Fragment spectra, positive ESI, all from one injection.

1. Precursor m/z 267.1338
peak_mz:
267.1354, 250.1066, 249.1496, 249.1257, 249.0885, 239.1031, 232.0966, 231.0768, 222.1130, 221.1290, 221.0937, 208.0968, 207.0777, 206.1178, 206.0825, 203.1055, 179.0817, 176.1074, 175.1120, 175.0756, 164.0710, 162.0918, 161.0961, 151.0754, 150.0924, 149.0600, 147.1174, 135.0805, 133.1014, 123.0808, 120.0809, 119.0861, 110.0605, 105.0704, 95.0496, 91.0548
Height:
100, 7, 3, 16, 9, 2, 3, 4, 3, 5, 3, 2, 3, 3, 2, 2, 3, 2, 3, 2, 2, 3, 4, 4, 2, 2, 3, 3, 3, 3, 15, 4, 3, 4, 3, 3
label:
C13H19N2O4+ precursor, -, -, -, -, C11H15N2O4+ (C2H4 lost), C13H14NO3+ (H2O + NH3 lost), -, C12H16NO3+ (CH3NO lost), C12H17N2O2+ (CH2O2 lost), C11H13N2O3+ (C2H6O lost), C11H14NO3+ (C2H5NO lost), C10H11N2O3+ (C3H8O lost), C12H16NO2+ (CH3NO2 lost), C11H12NO3+ (C2H7NO lost), -, C9H11N2O2+ (C4H8O2 lost), C11H14NO+ (C2H5NO3 lost), C12H15O+ (CH4N2O3 lost), C11H11O2+ (C2H8N2O2 lost), C9H10NO2+ (C4H9NO2 lost), C10H12NO+ (C3H7NO3 lost), C11H13O+ (C2H6N2O3 lost), C9H11O2+ (C4H8N2O2 lost), C9H12NO+ (C4H7NO3 lost), C9H9O2+ (C4H10N2O2 lost), C11H15+ (C2H4N2O4 lost), C9H11O+ (C4H8N2O3 lost), -, C8H11O+ (C5H8N2O3 lost), C8H10N+ (C5H9NO4 lost), C9H11+ (C4H8N2O4 lost), C6H8NO+ (C7H11NO3 lost), C8H9+ (C5H10N2O4 lost), C6H7O+ (C7H12N2O3 lost), C7H7+ (C6H12N2O4 lost)
Interpretation: Ion formula probably C13H19N2O4+. Eluted at 78 s.

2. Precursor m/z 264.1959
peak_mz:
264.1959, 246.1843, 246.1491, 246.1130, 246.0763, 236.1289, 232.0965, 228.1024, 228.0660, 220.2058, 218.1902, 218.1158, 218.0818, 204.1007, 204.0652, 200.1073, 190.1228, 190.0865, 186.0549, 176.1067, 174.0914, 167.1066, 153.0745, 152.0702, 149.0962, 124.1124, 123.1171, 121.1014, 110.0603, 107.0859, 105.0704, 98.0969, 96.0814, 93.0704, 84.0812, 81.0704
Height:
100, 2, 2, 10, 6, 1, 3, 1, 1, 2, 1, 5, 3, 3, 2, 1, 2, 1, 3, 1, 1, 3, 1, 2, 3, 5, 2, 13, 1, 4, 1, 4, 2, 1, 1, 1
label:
C16H26NO2+ precursor, -, -, -, -, -, -, -, -, C15H26N+ (CO2 lost), C15H24N+ (CH2O2 lost), -, -, -, -, -, C12H16NO+ (C4H10O lost), -, -, C11H14NO+ (C5H12O lost), -, C10H15O2+ (C6H11N lost), -, C8H10NO2+ (C8H16 lost), C10H13O+ (C6H13NO lost), C8H14N+ (C8H12O2 lost), C9H15+ (C7H11NO2 lost), C9H13+ (C7H13NO2 lost), C6H8NO+ (C10H18O lost), C8H11+ (C8H15NO2 lost), C8H9+ (C8H17NO2 lost), C6H12N+ (C10H14O2 lost), C6H10N+ (C10H16O2 lost), C7H9+ (C9H17NO2 lost), C5H10N+ (C11H16O2 lost), C6H9+ (C10H17NO2 lost)
Interpretation: Ion formula probably C16H26NO2+. This ion alone may not settle the call. Eluted at 247 s.

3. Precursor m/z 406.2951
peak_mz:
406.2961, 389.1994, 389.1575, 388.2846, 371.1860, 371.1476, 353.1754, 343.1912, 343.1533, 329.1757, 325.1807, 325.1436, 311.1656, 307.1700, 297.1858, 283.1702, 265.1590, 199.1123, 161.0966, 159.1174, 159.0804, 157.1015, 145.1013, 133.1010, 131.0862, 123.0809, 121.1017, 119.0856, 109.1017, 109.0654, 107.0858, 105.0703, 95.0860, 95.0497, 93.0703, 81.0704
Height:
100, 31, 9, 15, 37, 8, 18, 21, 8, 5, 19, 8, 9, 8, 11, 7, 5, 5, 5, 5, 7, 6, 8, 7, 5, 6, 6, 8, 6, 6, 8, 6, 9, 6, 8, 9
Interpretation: Ion formula probably C24H40NO4+. Much of the strong signal is not assigned to this ion. Eluted at 468 s.

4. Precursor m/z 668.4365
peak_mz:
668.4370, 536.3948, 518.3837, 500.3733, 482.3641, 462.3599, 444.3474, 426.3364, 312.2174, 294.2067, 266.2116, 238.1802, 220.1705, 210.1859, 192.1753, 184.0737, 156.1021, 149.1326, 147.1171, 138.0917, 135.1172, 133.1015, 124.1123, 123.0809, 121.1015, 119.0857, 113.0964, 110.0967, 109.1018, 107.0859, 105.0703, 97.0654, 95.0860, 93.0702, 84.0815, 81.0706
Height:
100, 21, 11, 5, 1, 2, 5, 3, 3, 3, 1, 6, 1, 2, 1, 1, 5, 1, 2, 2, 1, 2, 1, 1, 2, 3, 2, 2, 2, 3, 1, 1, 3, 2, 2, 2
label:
C36H62NO10+ precursor, C31H54NO6+ (C5H8O4 lost), -, C31H50NO4+ (C5H12O6 lost), -, C28H48NO4+, C28H46NO3+, -, C17H30NO4+, C17H28NO3+, C16H28NO2+, C14H24NO2+, C14H22NO+, C13H24NO+, C13H22N+, -, C8H14NO2+, C11H17+, C11H15+, C8H12NO+, C10H15+, -, C8H14N+, C8H11O+, C9H13+, C9H11+, C7H13O+, C7H12N+, C8H13+, C8H11+, C8H9+, C6H9O+, C7H11+, C7H9+, C5H10N+, C6H9+
Interpretation: Ion formula probably C36H62NO10+. Eluted at 476 s.

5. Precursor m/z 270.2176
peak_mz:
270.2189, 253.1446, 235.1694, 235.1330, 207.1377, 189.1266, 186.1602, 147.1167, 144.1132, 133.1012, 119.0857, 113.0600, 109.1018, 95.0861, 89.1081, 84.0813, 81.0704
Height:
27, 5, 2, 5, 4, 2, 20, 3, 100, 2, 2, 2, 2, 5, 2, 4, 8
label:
C14H28N3O2+ precursor, -, -, -, -, -, C9H20N3O+ (C5H8O lost), -, C6H14N3O+ (C8H14O lost), -, -, -, -, C7H11+ (C7H17N3O2 lost), -, -, C6H9+ (C8H19N3O2 lost)
Interpretation: Ion formula probably C14H28N3O2+. Eluted at 481 s.

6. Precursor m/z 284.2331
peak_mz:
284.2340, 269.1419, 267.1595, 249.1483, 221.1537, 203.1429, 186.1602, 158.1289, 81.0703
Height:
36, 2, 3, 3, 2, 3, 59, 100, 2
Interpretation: Small ions: 158.1289 C7H16N3O+. Tentative formulas, best first: C15H30N3O2+ 0.48. Eluted at 521 s.

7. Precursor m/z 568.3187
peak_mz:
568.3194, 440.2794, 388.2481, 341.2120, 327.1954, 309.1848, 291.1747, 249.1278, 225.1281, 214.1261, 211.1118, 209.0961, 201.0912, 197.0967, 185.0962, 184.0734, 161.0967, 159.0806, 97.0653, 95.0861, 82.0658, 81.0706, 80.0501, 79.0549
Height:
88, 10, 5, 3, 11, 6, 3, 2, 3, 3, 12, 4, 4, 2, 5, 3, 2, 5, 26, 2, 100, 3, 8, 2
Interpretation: Small ions: 97.0653 C6H9O+, 82.0658 C5H8N+, 80.0501 C5H6N+. Tentative formulas, best first: C33H47NO5P+ 0.22. Eluted at 565 s.

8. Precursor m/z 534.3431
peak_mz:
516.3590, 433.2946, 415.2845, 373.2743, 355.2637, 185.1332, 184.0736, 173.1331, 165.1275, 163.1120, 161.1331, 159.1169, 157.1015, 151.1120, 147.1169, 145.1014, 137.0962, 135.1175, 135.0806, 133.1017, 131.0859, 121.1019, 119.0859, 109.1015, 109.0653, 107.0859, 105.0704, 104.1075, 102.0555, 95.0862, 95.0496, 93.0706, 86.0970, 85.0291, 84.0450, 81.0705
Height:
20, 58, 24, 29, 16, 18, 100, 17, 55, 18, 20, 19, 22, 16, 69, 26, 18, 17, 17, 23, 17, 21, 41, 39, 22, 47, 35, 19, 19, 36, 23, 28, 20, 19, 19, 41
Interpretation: Tentative formulas, best first: C30H48NO7+ 0.67. If C30H48NO7+: peaks explained: 433.2946 C26H41O5+, 415.2845 C26H39O4+, 373.2743 C24H37O3+, 355.2637 C24H35O2+, 185.1332 C14H17+, 173.1331 C13H17+, 165.1275 C11H17O+, 163.1120 C11H15O+, 161.1331 C12H17+, 159.1169 C12H15+, 151.1120 C10H15O+, 147.1169 C11H15+, 137.0962 C9H13O+, 135.1175 C10H15+, 135.0806 C9H11O+, 131.0859 C10H11+, 121.1019 C9H13+, 119.0859 C9H11+, 109.1015 C8H13+, 109.0653 C7H9O+, 107.0859 C8H11+, 105.0704 C8H9+, 104.1075 C5H14NO+, 102.0555 C4H8NO2+, 95.0862 C7H11+, 95.0496 C6H7O+, 93.0706 C7H9+, 86.0970 C5H12N+, 85.0291 C4H5O2+, 84.0450 C4H6NO+, 81.0705 C6H9+. Eluted at 596 s.

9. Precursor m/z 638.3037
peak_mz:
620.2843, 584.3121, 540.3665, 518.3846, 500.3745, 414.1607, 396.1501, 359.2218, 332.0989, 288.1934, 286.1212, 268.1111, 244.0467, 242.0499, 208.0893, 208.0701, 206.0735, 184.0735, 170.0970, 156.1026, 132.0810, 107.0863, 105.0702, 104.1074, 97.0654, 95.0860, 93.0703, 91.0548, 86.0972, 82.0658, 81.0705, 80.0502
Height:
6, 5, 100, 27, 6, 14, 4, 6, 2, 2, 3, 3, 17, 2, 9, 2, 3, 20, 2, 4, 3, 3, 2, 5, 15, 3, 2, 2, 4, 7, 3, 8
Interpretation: Small ions: 104.1074 C5H14NO+, 97.0654 C6H9O+, 82.0658 C5H8N+, 80.0502 C5H6N+. Eluted at 602 s.

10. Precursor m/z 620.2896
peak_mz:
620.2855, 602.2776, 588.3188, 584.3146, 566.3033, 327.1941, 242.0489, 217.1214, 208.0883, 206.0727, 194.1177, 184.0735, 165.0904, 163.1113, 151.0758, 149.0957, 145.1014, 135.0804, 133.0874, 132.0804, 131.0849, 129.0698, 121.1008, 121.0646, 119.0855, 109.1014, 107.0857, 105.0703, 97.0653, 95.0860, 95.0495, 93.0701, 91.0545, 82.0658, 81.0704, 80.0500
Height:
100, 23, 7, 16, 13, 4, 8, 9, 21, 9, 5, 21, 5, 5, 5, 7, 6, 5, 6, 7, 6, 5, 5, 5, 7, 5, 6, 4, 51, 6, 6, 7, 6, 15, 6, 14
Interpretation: Mass differences fit HCl to 584.3146. Small ions: 129.0698 C10H9+, 119.0855 C9H11+, 109.1014 C8H13+, 107.0857 C8H11+, 105.0703 C8H9+, 97.0653 C6H9O+, 95.0860 C7H11+, 95.0495 C6H7O+, 93.0701 C7H9+, 91.0545 C7H7+, 82.0658 C5H8N+, 81.0704 C6H9+, 80.0500 C5H6N+. Eluted at 630 s.

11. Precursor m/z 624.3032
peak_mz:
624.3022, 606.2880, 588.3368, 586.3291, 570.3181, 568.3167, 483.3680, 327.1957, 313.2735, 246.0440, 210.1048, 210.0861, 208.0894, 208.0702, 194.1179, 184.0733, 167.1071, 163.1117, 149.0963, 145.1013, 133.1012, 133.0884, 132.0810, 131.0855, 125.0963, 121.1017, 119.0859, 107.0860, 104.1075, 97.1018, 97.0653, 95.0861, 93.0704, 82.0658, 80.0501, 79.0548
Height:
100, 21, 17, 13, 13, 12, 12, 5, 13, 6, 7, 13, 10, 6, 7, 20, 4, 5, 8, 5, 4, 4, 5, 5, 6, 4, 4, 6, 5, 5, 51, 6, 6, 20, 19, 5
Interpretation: Small ions: 149.0963 C10H13O+, 132.0810 C9H10N+, 131.0855 C10H11+, 125.0963 C8H13O+, 121.1017 C9H13+, 119.0859 C9H11+, 107.0860 C8H11+, 104.1075 C5H14NO+, 97.1018 C7H13+, 97.0653 C6H9O+, 95.0861 C7H11+, 93.0704 C7H9+, 82.0658 C5H8N+, 80.0501 C5H6N+, 79.0548 C6H7+. Eluted at 636 s.

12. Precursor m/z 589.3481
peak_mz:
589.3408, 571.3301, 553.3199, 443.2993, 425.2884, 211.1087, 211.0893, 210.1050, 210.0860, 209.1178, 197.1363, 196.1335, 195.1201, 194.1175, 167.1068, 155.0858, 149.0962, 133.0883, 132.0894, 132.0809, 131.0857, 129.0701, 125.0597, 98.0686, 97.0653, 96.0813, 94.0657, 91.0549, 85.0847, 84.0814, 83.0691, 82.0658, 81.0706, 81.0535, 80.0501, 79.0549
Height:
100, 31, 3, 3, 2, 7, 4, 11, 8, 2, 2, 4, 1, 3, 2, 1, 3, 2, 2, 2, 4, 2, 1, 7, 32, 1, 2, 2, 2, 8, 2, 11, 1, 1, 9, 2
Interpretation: Small ions: 149.0962 C10H13O+, 132.0809 C9H10N+, 131.0857 C10H11+, 129.0701 C10H9+, 97.0653 C6H9O+, 94.0657 C6H8N+, 91.0549 C7H7+, 84.0814 C5H10N+, 82.0658 C5H8N+, 80.0501 C5H6N+, 79.0549 C6H7+. Eluted at 638 s.

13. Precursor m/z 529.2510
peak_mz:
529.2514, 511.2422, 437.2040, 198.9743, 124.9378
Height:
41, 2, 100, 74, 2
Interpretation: Tentative formulas, best first: C23H45O9S2+ 0.09. Eluted at 783 s.

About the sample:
Source given for the study: environmental samples
MS platform: Q Exactive
Preparation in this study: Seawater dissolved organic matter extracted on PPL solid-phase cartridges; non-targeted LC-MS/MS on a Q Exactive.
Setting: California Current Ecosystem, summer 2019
Extract: PPL solid-phase extraction
Material: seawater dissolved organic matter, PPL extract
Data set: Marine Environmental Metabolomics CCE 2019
